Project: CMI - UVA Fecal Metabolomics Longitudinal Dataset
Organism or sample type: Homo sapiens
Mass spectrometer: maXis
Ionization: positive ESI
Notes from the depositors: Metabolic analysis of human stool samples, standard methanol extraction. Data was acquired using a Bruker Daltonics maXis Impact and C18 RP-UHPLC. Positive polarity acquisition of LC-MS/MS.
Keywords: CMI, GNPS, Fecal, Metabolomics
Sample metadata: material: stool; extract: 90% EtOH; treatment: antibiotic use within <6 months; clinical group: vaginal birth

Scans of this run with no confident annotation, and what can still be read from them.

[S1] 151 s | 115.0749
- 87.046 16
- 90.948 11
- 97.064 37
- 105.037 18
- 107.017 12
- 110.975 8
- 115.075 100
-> Ion formula C6H11O2+; adduct and structure open. This scan alone may not settle the call.

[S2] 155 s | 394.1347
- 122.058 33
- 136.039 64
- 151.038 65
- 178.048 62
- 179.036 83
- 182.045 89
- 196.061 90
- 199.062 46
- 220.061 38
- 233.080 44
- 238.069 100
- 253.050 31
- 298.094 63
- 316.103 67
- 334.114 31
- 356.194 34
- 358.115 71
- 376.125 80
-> No confident match or formula.

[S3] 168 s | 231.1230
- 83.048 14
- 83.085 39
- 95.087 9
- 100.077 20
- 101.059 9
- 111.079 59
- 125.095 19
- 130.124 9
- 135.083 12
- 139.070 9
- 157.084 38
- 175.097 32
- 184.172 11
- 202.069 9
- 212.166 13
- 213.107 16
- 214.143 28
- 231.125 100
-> Low-mass fragments fit 83.085 C6H11+.

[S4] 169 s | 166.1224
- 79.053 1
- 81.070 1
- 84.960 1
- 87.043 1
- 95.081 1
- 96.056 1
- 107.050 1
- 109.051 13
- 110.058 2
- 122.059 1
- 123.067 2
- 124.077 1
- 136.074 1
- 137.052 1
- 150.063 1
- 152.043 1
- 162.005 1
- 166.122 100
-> Tentative composition C10H16NO+.
Peak assignments: m/z 79.053 C6H7+ loss of C4H9NO; m/z 81.070 C6H9+ loss of C4H7NO; m/z 109.051 C6H7NO+•; m/z 122.059 C7H8NO+ loss of C3H8; m/z 123.067 C7H9NO+•; m/z 136.074 C8H10NO+ loss of C2H6; m/z 166.122 C10H16NO+ (precursor)

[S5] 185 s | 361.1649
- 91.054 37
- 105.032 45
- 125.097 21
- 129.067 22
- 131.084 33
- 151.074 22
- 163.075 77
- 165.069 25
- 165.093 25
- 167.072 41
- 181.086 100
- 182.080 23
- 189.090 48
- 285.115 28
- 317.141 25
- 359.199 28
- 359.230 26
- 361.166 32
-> Possibly a dimer of the ion at 181.086. Low-mass fragments fit 131.084 C10H11+, 91.054 C7H7+. Often a marker: 91.054 (benzyl or tropylium); isomers are possible.

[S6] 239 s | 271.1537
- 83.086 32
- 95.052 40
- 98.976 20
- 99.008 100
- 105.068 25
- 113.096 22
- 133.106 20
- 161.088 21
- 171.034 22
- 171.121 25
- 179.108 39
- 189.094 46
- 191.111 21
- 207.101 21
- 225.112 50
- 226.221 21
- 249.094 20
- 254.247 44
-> Tentative composition C14H23O5+. Some main peaks are unassigned, so the spectrum may be mixed.

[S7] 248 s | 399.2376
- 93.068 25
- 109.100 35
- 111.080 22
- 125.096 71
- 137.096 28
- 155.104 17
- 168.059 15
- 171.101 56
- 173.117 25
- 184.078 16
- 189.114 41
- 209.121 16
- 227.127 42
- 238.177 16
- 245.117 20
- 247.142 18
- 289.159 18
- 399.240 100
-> Low-mass fragments fit 137.096 C9H13O+, 125.096 C8H13O+, 111.080 C7H11O+.

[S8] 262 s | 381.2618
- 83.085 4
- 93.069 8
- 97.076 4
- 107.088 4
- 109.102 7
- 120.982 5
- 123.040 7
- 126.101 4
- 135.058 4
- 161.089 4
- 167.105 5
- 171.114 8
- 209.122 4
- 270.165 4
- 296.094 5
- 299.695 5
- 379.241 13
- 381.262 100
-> Low-mass fragments fit 97.076 C5H9N2+, 83.085 C6H11+.

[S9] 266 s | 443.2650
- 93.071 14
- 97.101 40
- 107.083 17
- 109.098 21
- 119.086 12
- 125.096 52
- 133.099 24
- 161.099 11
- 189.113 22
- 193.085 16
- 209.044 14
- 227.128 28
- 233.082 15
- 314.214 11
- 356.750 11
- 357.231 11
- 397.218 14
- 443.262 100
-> Low-mass fragments fit 125.096 C8H13O+, 97.101 C7H13+.

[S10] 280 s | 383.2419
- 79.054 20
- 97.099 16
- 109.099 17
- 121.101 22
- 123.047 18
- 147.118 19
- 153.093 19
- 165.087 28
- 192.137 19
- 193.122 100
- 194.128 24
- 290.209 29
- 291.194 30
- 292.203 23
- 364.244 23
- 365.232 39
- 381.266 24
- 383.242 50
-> Low-mass fragments fit 121.101 C9H13+, 79.054 C6H7+.

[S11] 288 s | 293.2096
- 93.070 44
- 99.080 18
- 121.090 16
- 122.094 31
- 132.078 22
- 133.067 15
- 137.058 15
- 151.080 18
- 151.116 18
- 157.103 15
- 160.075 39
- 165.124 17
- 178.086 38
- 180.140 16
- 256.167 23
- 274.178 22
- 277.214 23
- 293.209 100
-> Tentative composition C18H29O3+. This scan alone may not settle the call.

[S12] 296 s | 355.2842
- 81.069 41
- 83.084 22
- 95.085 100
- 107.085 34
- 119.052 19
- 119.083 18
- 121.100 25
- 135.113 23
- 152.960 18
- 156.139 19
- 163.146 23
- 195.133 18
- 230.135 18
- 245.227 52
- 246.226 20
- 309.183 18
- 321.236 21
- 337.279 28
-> Ion formula C21H39O4+; adduct and structure open. May be an in-source fragment. Some main peaks are unassigned, so the spectrum may be mixed.

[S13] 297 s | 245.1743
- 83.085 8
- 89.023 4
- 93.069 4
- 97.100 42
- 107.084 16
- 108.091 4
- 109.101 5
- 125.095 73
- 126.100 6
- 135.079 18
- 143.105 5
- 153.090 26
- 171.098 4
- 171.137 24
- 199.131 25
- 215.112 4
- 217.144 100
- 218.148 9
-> Likely Diethyl azelate, CCOC(=O)CCCCCCCC(=O)OCC (C13H24O4, [M+H]+).
Peak assignments: m/z 83.085 C6H11+ loss of C7H14O4; m/z 89.023 C3H5O3+ loss of C10H20O; m/z 93.069 C7H9+ loss of C6H16O4; m/z 97.100 C7H13+ loss of C6H12O4; m/z 107.084 C8H11+ loss of C5H14O4; m/z 109.101 C8H13+ loss of C5H12O4; m/z 125.095 C8H13O+ loss of C5H12O3; m/z 143.105 C8H15O2+ (*CCCCCC(=O)OCC); m/z 171.137 C10H19O2+ (*CCCCCCCC(=O)OCC); m/z 199.131 C11H19O3+ loss of C2H6O
Candidates for C13H24O4 [M+H]+, with the chance of each: Diethyl azelate, CCOC(=O)CCCCCCCC(=O)OCC 78%; other 22%

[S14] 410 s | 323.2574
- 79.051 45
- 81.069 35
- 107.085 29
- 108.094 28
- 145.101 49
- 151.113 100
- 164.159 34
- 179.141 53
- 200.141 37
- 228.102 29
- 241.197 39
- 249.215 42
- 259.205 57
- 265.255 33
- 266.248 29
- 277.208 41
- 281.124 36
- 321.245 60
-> Tentative composition C20H35O3+. Some main peaks are unassigned, so the spectrum may be mixed.

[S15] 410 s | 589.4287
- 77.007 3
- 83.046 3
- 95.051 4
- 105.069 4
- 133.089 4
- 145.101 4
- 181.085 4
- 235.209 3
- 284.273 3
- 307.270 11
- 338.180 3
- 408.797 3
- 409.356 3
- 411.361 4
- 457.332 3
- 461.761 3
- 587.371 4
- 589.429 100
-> Low-mass fragments fit 145.101 C11H13+.

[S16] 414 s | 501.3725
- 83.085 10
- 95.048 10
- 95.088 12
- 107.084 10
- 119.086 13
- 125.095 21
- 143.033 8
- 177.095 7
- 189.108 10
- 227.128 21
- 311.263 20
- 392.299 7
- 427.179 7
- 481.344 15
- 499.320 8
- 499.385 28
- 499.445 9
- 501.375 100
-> Low-mass fragments fit 143.033 C6H7O4+, 83.085 C6H11+.

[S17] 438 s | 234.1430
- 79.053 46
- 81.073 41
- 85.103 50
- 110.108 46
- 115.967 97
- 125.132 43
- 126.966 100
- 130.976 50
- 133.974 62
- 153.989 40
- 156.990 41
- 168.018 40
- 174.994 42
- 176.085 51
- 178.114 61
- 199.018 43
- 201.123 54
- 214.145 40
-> Unknown.

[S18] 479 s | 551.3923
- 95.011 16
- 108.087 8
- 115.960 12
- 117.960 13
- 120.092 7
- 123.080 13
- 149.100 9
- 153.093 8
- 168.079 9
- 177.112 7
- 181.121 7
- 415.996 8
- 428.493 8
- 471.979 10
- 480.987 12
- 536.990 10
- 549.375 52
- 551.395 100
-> Low-mass fragments fit 123.080 C8H11O+.

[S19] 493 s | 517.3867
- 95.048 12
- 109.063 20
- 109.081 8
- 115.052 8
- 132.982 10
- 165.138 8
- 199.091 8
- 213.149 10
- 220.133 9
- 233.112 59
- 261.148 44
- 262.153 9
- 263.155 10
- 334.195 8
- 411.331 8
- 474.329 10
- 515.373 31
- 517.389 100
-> Low-mass fragments fit 165.138 C10H17N2+, 95.048 C6H7O+.

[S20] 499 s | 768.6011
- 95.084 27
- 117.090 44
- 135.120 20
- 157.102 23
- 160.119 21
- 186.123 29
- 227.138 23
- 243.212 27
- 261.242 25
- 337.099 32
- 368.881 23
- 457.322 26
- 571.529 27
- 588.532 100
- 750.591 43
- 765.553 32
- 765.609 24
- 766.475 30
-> Low-mass fragments fit 117.090 C6H13O2+.

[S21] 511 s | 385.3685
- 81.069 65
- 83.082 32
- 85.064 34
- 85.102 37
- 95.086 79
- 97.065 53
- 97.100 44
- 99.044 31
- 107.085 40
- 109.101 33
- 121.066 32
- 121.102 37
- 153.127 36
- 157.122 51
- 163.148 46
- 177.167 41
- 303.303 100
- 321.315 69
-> Low-mass fragments fit 163.148 C12H19+, 153.127 C10H17O+, 109.101 C8H13+, 107.085 C8H11+, 97.100 C7H13+, 97.065 C6H9O+, 81.069 C6H9+.

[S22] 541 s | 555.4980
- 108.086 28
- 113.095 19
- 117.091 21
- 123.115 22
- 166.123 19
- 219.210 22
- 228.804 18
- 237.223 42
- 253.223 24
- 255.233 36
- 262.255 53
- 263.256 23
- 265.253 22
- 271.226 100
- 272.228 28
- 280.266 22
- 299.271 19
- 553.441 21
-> Tentative composition C34H67O5+.

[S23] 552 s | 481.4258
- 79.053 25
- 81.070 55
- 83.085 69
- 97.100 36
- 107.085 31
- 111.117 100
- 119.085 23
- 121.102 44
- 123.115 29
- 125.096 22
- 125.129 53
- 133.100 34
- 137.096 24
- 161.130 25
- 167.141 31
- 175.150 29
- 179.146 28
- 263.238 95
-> Low-mass fragments fit 137.096 C9H13O+, 133.100 C10H13+, 125.096 C8H13O+, 119.085 C9H11+, 111.117 C8H15+, 107.085 C8H11+, 83.085 C6H11+.

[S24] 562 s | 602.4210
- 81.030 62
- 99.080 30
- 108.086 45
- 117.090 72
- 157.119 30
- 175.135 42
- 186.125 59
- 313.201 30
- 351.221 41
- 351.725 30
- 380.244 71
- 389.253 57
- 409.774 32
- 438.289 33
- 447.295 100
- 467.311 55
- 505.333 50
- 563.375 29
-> Low-mass fragments fit 117.090 C6H13O2+, 99.080 C6H11O+.

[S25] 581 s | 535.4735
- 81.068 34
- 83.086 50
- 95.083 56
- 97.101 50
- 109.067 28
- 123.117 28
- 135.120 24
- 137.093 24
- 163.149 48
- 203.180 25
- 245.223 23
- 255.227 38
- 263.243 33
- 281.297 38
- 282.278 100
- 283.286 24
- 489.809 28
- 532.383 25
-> Tentative composition C34H63O4+. This scan alone may not settle the call. Some main peaks are unassigned, so the spectrum may be mixed.
